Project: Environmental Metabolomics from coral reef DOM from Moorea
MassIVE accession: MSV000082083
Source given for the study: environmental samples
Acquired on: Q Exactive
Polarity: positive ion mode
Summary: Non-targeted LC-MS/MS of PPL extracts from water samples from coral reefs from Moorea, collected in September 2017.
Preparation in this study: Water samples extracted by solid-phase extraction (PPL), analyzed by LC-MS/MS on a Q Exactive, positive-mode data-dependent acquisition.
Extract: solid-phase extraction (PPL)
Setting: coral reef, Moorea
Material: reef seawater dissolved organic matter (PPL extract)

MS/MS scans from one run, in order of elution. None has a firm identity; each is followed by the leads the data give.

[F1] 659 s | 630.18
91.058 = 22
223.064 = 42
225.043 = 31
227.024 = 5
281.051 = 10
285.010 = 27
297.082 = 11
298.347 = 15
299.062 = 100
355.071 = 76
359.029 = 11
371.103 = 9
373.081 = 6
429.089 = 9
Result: Likely siloxane background ion.

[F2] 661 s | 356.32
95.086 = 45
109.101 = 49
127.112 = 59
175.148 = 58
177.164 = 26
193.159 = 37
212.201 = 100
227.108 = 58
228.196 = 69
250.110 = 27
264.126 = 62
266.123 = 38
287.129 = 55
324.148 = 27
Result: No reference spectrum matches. No confident formula. Small ions: 127.112 C8H15O+, 109.101 C8H13+, 95.086 C7H11+.

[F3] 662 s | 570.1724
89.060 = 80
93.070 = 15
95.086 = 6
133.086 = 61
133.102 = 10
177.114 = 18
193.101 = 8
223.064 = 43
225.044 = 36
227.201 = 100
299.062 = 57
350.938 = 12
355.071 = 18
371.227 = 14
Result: Likely siloxane background ion. A better scan would help confirm this.

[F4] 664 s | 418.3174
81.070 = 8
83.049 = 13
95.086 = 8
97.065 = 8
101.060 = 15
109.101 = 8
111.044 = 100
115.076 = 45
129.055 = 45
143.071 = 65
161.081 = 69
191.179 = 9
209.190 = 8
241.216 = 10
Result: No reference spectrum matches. No confident formula. Small ions: 161.081 C7H13O4+, 143.071 C7H11O3+, 129.055 C6H9O3+, 115.076 C6H11O2+, 111.044 C6H7O2+, 109.101 C8H13+, 101.060 C5H9O2+, 97.065 C6H9O+, 95.086 C7H11+, 83.049 C5H7O+, 81.070 C6H9+.

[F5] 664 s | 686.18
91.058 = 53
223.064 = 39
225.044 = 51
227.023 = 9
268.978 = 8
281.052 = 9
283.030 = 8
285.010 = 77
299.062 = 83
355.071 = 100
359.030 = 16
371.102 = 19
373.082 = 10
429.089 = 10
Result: Likely siloxane background ion.

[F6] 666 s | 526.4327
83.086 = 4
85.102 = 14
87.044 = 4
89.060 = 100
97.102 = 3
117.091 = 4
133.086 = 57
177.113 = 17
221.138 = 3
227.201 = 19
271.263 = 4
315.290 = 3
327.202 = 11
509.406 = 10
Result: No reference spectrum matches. No confident formula. Small ions: 133.086 C6H13O3+, 89.060 C4H9O2+, 85.102 C6H13+.

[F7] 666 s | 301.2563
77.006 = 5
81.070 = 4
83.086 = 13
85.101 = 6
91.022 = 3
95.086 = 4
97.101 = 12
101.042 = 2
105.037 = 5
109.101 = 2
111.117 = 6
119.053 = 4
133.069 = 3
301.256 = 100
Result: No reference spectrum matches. No confident formula. Small ions: 111.117 C8H15+, 97.101 C7H13+, 95.086 C7H11+, 85.101 C6H13+, 83.086 C6H11+, 81.070 C6H9+.

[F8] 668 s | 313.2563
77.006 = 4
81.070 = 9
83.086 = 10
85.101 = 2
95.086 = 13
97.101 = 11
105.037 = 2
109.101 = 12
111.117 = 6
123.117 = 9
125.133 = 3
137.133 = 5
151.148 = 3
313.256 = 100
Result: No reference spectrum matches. No confident formula. Small ions: 151.148 C11H19+, 137.133 C10H17+, 125.133 C9H17+, 123.117 C9H15+, 111.117 C8H15+, 109.101 C8H13+, 97.101 C7H13+, 95.086 C7H11+, 85.101 C6H13+, 83.086 C6H11+, 81.070 C6H9+.

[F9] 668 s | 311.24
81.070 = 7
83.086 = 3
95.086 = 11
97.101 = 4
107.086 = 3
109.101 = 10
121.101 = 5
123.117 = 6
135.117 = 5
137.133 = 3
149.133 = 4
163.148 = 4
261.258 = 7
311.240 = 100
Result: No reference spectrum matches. No confident formula. Small ions: 163.148 C12H19+, 149.133 C11H17+, 137.133 C10H17+, 135.117 C10H15+, 123.117 C9H15+, 121.101 C9H13+, 109.101 C8H13+, 107.086 C8H11+, 97.101 C7H13+, 95.086 C7H11+, 83.086 C6H11+, 81.070 C6H9+.

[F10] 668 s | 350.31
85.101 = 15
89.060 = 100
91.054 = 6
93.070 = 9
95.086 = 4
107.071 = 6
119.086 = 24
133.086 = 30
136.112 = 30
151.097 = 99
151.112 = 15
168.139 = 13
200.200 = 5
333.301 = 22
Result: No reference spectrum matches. No confident formula. Small ions: 136.112 C9H14N+, 133.086 C6H13O3+, 119.086 C9H11+, 107.071 C4H11O3+, 93.070 C7H9+, 91.054 C7H7+, 89.060 C4H9O2+, 85.101 C6H13+.

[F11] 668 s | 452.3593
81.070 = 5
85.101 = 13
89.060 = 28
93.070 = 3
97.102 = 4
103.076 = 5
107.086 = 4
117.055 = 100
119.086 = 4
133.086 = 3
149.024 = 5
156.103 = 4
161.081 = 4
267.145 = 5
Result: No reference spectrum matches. No confident formula. Small ions: 117.055 C5H9O3+, 103.076 C5H11O2+, 89.060 C4H9O2+, 85.101 C6H13+.

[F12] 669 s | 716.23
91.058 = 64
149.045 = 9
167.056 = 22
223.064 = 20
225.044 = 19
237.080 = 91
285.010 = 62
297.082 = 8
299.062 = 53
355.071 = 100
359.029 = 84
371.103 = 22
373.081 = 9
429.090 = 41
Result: Likely siloxane background ion.

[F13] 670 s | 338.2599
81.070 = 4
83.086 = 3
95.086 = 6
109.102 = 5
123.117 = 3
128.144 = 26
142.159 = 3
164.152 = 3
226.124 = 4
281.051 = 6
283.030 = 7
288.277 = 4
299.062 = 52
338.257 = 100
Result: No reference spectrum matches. No confident formula. Small ions: 142.159 C9H20N+, 128.144 C8H18N+, 123.117 C9H15+, 109.102 C8H13+, 95.086 C7H11+, 83.086 C6H11+, 81.070 C6H9+.

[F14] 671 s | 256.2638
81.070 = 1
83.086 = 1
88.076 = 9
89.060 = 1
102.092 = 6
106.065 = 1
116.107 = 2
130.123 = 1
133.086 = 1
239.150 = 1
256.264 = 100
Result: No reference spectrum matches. No confident formula. Small ions: 130.123 C7H16NO+, 116.107 C6H14NO+, 102.092 C5H12NO+, 88.076 C4H10NO+, 83.086 C6H11+.

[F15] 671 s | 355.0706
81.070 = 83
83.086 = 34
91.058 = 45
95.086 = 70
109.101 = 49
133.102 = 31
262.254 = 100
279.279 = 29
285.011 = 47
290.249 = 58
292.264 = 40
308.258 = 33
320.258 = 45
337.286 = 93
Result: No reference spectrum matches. No confident formula. Small ions: 133.102 C10H13+, 109.101 C8H13+, 95.086 C7H11+, 83.086 C6H11+, 81.070 C6H9+.
